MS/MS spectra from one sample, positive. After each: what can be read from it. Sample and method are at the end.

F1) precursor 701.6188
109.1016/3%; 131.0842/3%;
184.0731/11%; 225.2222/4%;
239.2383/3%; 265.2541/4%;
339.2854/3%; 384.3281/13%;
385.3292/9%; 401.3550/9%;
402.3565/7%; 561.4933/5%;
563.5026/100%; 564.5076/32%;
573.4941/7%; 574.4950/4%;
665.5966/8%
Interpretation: Tentative composition C44H81N2O4+. This scan alone may not settle the call. Eluted at 578 s.
Ranked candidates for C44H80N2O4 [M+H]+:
- CCCCCCC(O)CCCCCCCCCCC(=O)NCc1cccc(CNC(=O)CCCCCCCCCCC(O)CCCCCC)c1, p=0.17
- something else, p=0.83
Fragment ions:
- 225.2222 = C15H29O+
- 385.3292 = C23H45O4+
- 402.3565 = C23H48NO4+
- 563.5026 = C36H67O4+
- 665.5966 = C44H77N2O2+ loss of 2 H2O

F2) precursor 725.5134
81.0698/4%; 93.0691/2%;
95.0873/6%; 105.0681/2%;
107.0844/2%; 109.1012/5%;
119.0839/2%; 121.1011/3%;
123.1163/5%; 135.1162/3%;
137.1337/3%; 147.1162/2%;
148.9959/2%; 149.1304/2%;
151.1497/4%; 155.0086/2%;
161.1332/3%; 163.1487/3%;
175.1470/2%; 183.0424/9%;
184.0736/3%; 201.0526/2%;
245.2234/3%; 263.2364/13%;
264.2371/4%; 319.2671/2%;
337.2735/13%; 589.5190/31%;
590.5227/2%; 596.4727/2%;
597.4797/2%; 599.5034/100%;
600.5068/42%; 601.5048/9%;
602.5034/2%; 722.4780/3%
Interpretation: [M+H]+ of C41H73O8P; a weak lead is CCCCCC=CCC=CCCCCCCCC(=O)OCC(COP(=O)(O)OCC)OC(=O)CCCCCCCC=CCC=CCCCCC or something close to it. Eluted at 612 s.
Ranked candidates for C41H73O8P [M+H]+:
- CCCCCC=CCC=CCCCCCCCC(=O)OCC(COP(=O)(O)OCC)OC(=O)CCCCCCCC=CCC=CCCCCC, p=0.52
- CCC=CCC=CCC=CCCCCCCCCCC(=O)OC(COC(=O)CCCCCCCC=CCCCCCC)COP(=O)(O)OCC, p=0.20
- CCCCC=CCCCCCCCC(=O)OCC(COP(=O)(O)OCC)OC(=O)CCCCCCCCC=CCC=CCC=CCCCCC, p=0.05
- something else, p=0.23
Fragment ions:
- 81.0698 = C6H9+
- 109.1012 = C8H13+
- 123.1163 = C9H15+
- 183.0424 = C5H12O5P+
- 263.2364 = C18H31O+
- 337.2735 = C21H37O3+
- 589.5190 = C38H69O4+
- 599.5034 = C39H67O4+

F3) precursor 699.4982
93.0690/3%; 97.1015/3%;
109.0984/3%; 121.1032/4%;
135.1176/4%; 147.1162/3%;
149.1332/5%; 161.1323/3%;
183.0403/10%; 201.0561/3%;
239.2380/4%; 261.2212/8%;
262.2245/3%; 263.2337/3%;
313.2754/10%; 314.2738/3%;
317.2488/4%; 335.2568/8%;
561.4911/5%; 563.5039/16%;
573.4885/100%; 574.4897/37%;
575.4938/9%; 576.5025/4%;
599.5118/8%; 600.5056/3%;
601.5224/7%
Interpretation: [M+H]+ of C39H71O8P; a weak lead is CCC=CCC=CCC=CCCCCCCCC(=O)OC(COC(=O)CCCCCCCCCCCCCCC)COP(=O)(O)OCC or something close to it. Class: Glycerophospholipids. Eluted at 602 s.
Ranked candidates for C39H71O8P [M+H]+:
- CCC=CCC=CCC=CCCCCCCCC(=O)OC(COC(=O)CCCCCCCCCCCCCCC)COP(=O)(O)OCC, p=0.67
- CCC=CCC=CCC=CCCCCCCCC(=O)OCC(COP(=O)(O)OCC)OC(=O)CCCCCCCCCCCCCCC (in silico), p=0.04
- something else, p=0.29
Fragment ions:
- 149.1332 = C11H17+
- 183.0403 = C5H12O5P+
- 261.2212 = C18H29O+
- 335.2568 = C21H35O3+
- 563.5039 = C36H67O4+
- 573.4885 = C37H65O4+
- 599.5118 = C36H72O4P+ loss of C3O4

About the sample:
Source given for the study: food metagenome
Acquired on: maXis
Study design: Global FoodOmics survey of thousands of food and beverage samples, ethanol-extracted and profiled by untargeted LC-MS/MS. It includes a cider fermentation time series of apple juice and skin sampled over fermentation days across orchards and apple varieties.
Material: food
Extract: ethanol-water
Method: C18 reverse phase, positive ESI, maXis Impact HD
Project: GFOP - Food - Plate1-26;28
